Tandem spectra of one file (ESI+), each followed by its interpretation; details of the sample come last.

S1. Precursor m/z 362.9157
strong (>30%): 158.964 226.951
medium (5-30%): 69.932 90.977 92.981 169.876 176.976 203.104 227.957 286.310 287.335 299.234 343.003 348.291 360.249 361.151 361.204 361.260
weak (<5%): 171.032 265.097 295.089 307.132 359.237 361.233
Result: Likely inorganic or metal-containing ion. Retention time: 687 s.

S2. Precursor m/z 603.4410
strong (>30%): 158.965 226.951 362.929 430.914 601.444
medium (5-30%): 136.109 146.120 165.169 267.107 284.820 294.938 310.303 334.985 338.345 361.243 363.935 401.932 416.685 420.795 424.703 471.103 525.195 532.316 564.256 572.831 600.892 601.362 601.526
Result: Ion formula probably C35H64KO5+. This ion alone may not settle the call. Retention time: 700 s.

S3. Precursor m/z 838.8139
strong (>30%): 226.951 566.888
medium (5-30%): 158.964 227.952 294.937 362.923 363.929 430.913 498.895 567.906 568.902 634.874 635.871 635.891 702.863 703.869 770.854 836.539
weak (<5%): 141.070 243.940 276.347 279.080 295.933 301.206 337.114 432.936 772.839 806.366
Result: Likely salt cluster ion: C9H11N2O25Na11K+. This scan alone may not settle the call. Retention time: 747 s.

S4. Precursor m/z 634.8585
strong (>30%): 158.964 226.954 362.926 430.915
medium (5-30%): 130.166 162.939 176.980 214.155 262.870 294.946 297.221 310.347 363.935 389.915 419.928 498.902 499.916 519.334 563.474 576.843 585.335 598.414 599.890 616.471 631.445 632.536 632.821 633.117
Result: Likely inorganic or metal-containing ion. This scan alone may not settle the call. Retention time: 682 s.

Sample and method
Species: Cyanobacteria
Instrument: maXis
Preparation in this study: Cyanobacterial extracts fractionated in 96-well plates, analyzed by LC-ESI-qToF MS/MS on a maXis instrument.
Method: LC-ESI-qToF MS/MS, maXis
Title: Cyanobacteria
